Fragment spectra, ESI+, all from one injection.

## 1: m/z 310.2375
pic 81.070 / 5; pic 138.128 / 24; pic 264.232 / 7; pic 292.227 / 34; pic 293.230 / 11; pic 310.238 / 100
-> C18H32NO3+; most likely C18H31NO3 as [M+H]+. No structure assigned. RT = 6.6 min.
Annotated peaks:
81.070: C6H9+
138.128: C9H16N+ loss of C9H16O3
264.232: C17H30NO+ loss of CH2O2
292.227: C18H30NO2+ loss of H2O
310.238: C18H32NO3+ precursor

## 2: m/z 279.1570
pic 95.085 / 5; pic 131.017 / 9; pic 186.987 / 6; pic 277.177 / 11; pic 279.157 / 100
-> Ion formula C14H24NaO4+; adduct and structure open. A better scan would help confirm this. RT = 7.8 min

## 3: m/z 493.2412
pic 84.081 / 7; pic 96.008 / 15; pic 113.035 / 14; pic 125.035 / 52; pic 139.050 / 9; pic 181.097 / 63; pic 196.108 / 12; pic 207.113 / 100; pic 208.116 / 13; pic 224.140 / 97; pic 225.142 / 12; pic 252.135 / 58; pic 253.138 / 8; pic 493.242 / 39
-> Tentative composition C22H33N6O7+. RT = 5.3 min.
Annotated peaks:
84.081: C5H10N+
96.008: C4H2NO2+
113.035: C4H5N2O2+
125.035: C5H5N2O2+
139.050: C6H7N2O2+
181.097: C9H13N2O2+
196.108: C9H14N3O2+
207.113: C11H15N2O2+
224.140: C11H18N3O2+
493.242: C22H33N6O7+ precursor

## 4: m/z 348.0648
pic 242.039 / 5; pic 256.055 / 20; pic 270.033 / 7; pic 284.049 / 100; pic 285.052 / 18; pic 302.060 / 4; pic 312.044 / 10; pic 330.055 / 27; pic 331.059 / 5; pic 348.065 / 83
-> Losses from the precursor: H2O to 330.055, CH2O2 + H2O to 284.049. No formula scored well. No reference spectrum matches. RT = 4.2 min

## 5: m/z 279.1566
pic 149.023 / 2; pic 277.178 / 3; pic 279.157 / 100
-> Tentative composition C14H24NaO4+. A better scan would help confirm this. RT = 7.5 min

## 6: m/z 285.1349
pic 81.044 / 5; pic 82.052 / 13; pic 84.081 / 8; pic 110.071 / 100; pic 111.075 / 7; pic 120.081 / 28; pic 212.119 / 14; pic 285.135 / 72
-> Tentatively CYCLO(-HIS-PHE), O=C1NC(Cc2cnc[nH]2)C(=O)NC1Cc1ccccc1 or a related isomer (C15H16N4O2, [M+H]+). Likely class: Carboxylic acids and derivatives. RT = 1.1 min.
Possible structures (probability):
CYCLO(-HIS-PHE), O=C1NC(Cc2cnc[nH]2)C(=O)NC1Cc1ccccc1 as [M+H]+ (0.68)
Phe-his, NC(Cc1ccccc1)C(=O)NC(Cc1cnc[nH]1)C(=O)O as [M+H-H2O]+ (0.09)
none of these (0.23)
Annotated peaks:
81.044: C4H5N2+
84.081: C5H10N+
110.071: C5H8N3+ loss of C10H9NO2
120.081: C8H10N+ loss of C7H7N3O2
285.135: C15H17N4O2+ precursor

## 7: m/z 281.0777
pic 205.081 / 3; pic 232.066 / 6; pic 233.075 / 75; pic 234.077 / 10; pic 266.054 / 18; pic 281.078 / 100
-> Tentative composition C13H17N2OS2+. This ion alone may not settle the call. RT = 4.9 min.
Annotated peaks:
233.075: C12H13N2OS+ loss of CH4S
266.054: C12H14N2OS2+•
281.078: C13H17N2OS2+ precursor

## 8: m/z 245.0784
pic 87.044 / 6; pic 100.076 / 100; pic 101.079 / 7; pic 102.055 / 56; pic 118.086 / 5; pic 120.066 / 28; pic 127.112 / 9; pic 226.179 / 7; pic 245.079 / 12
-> Tentative composition C12H14NaO4+. May be an in-source fragment. Some main peaks are unassigned, so the spectrum may be mixed. RT = 7.6 min

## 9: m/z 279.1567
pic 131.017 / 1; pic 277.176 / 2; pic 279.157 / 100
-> Tentative composition C14H24NaO4+. A better scan would help confirm this. RT = 7.5 min

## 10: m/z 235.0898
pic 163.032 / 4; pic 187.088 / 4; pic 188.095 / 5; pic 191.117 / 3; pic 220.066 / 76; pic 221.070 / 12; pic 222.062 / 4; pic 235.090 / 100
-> C12H15N2OS+; most likely C12H14N2OS as [M+H]+. No structure assigned. RT = 3.2 min.
Annotated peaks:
163.032: C8H7N2S+ loss of C4H8O
191.117: C11H15N2O+ loss of CS
220.066: C11H12N2OS+•
235.090: C12H15N2OS+ precursor

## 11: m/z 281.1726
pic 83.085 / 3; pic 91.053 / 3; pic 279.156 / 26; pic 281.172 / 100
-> Tentative composition C14H26NaO4+. RT = 7.9 min

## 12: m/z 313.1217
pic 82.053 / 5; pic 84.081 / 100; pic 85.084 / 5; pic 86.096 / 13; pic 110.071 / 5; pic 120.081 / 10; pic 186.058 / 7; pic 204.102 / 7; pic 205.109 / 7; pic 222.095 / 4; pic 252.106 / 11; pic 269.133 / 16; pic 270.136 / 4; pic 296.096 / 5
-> Losses from the precursor: CO2 to 269.133. Candidate ion formulas, none certain: C14H21N2O4S+ (score 0.67, explains 59%); C17H18ClN4+ (score 0.32, explains 43%). The first would be C14H20N2O4S as [M+H]+. Under C14H21N2O4S+: peaks explained: 296.096 C14H18NO4S+, 252.106 C13H18NO2S+, 222.095 C12H16NOS+, 204.102 C12H14NO2+, 186.058 C8H12NO2S+, 120.081 C8H10N+, 86.096 C5H12N+, 84.081 C5H10N+. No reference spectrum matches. RT = 4.3 min

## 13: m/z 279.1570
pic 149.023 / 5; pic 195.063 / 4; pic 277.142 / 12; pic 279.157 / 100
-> C14H24NaO4+; most likely C14H24O4 as [M+Na]+. No structure assigned. RT = 6.8 min

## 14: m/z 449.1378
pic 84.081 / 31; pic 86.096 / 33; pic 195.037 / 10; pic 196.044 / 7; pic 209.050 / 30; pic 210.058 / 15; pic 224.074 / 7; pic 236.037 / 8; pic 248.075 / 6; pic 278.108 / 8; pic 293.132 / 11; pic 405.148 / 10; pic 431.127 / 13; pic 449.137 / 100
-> Losses from the precursor: H2O to 431.127, CO2 to 405.148. Small ions: 86.096 C5H12N+, 84.081 C5H10N+. No formula scored well. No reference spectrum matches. RT = 5.0 min

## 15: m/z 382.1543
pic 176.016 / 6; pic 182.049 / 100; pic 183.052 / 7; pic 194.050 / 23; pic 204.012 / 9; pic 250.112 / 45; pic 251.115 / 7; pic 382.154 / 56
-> [M+H]+ of C16H23N5O4S, probably CSc1nc(NCC=C(C)C)c2ncn(C3OC(CO)C(O)C3O)c2n1. Likely class: Purine nucleosides. RT = 7.5 min.
Possible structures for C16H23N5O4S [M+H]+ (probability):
CSc1nc(NCC=C(C)C)c2ncn(C3OC(CO)C(O)C3O)c2n1 (0.76)
none of these (0.24)
Annotated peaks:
176.016: C9H6NOS+
182.049: C6H8N5S+
194.050: C7H8N5S+ loss of C9H16O4
204.012: C10H6NO2S+ loss of C6H18N4O2
250.112: C11H16N5S+ loss of C5H8O4
382.154: C16H24N5O4S+ precursor

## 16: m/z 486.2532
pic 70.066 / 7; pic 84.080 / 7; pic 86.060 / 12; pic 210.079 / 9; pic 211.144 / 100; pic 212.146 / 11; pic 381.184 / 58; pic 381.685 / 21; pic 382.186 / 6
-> Small ions: 86.060 C4H8NO+. No formula scored well. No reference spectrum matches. RT = 4.0 min

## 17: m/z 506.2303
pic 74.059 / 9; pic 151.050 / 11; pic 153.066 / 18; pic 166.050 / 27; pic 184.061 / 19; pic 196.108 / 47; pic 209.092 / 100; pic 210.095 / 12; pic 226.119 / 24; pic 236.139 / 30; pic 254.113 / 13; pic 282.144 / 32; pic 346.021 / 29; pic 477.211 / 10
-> Small ions: 153.066 C7H9N2O2+. No formula scored well. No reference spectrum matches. RT = 7.6 min

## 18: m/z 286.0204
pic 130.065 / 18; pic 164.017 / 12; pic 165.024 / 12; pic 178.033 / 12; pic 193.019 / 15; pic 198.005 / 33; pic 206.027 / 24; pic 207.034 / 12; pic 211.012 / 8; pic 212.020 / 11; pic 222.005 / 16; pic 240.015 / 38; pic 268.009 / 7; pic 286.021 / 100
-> C11H12NO4S2+; most likely C11H11NO4S2 as [M+H]+. No structure assigned. RT = 4.9 min.
Annotated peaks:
130.065: C9H8N+ loss of C2H4O4S2
164.017: C8H6NOS+ loss of C3H6O3S
165.024: C8H7NOS+•
178.033: C9H8NOS+ loss of C2H4O3S
193.019: C9H7NO2S+•
198.005: C8H8NOS2+ loss of C3H4O3
206.027: C10H8NO2S+ loss of CH4O2S
207.034: C10H9NO2S+•
211.012: C9H9NOS2+•
212.020: C9H10NOS2+ loss of C2H2O3
222.005: C10H8NOS2+ loss of CH2O2 + H2O
240.015: C10H10NO2S2+ loss of CH2O2
268.009: C11H10NO3S2+ loss of H2O
286.021: C11H12NO4S2+ precursor

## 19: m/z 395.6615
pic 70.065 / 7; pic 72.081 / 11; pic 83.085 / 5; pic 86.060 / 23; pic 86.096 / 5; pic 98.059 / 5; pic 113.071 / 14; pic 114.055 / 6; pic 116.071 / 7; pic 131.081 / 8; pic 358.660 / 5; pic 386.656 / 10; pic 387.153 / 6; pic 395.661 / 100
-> Small ions: 131.081 C5H11N2O2+, 114.055 C5H8NO2+, 113.071 C5H9N2O+, 86.096 C5H12N+, 86.060 C4H8NO+, 83.085 C6H11+, 72.081 C4H10N+, 70.065 C4H8N+. No formula scored well. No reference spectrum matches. RT = 4.4 min

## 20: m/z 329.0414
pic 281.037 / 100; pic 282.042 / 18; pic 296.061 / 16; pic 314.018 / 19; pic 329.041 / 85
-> Tentative composition C16H13N2O2S2+. RT = 6.2 min.
Annotated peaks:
281.037: C15H9N2O2S+ loss of CH4S
296.061: C16H12N2O2S+•
314.018: C15H10N2O2S2+•
329.041: C16H13N2O2S2+ precursor

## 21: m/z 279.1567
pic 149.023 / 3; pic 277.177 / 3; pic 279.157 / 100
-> Tentative composition C14H24NaO4+. A better scan would help confirm this. RT = 7.6 min

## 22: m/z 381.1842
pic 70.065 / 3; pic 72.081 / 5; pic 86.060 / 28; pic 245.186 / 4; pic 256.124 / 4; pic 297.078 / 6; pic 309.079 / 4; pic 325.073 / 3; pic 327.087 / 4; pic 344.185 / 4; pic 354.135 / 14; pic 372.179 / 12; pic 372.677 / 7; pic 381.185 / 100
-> Small ions: 86.060 C4H8NO+, 72.081 C4H10N+, 70.065 C4H8N+. No formula scored well. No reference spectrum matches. RT = 3.9 min

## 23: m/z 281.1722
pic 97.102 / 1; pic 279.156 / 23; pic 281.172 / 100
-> Tentative composition C14H26NaO4+. RT = 7.3 min

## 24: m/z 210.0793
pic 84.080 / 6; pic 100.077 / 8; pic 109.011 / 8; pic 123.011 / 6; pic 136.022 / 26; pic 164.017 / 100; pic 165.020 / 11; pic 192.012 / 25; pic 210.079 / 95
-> Ion formula C7H16NO4S+; adduct and structure open. RT = 1.1 min

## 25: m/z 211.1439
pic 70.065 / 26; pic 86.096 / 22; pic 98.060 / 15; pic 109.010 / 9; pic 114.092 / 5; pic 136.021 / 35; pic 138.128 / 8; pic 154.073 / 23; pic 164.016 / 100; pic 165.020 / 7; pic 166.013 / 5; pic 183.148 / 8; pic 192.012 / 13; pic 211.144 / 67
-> Ion formula C11H19N2O2+; adduct and structure open. RT = 2.9 min

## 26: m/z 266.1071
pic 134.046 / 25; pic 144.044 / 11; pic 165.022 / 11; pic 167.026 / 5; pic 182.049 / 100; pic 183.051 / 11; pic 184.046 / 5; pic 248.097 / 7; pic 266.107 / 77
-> [M+H]+ of C11H15N5OS, probably CSc1nc(NCC=C(C)CO)c2[nH]cnc2n1. Likely class: Imidazopyrimidines. RT = 4.8 min.
Possible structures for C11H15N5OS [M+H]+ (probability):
CSc1nc(NCC=C(C)CO)c2[nH]cnc2n1 (0.73)
none of these (0.27)
Annotated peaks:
134.046: C5H4N5+ loss of C6H12OS
144.044: C9H6NO+ loss of C2H10N4S
165.022: C6H5N4S+ loss of C5H11NO
182.049: C6H8N5S+ loss of C5H8O
266.107: C11H16N5OS+ precursor

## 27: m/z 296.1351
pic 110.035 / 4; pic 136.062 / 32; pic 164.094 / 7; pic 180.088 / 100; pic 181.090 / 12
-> C12H18N5O4+; most likely C12H17N5O4 as [M+H]+. No structure assigned. Likely class: Purine nucleosides. RT = 1.3 min.
Annotated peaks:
110.035: C4H4N3O+ loss of C8H14N2O3
136.062: C5H6N5+ loss of C7H12O4
180.088: C7H10N5O+ loss of C5H8O3

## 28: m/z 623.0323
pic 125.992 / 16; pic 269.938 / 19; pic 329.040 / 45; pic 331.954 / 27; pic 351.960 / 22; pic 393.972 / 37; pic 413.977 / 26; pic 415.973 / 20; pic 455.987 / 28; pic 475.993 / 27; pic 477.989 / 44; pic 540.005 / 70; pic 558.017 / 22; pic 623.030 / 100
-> No formula scored well. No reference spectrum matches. RT = 5.8 min

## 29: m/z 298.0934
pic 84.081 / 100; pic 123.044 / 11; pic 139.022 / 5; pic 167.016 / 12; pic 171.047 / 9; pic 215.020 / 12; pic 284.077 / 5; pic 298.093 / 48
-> Small ions: 123.044 C7H7O2+, 84.081 C5H10N+. Candidate ion formulas, none certain: C14H20NO2S2+ (score 0.26, explains 70%). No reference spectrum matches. RT = 5.0 min

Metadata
Organism: Burkholderia cenocepacia
Mass spectrometer: impact II
Preparation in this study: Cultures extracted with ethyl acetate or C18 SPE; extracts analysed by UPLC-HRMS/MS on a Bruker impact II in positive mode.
Strain: K56-2
Genotype: hmgA mutant (pyomelanin-producing)
Medium: synthetic CF sputum medium (SCFM2)
Method: positive mode, impact II
Project: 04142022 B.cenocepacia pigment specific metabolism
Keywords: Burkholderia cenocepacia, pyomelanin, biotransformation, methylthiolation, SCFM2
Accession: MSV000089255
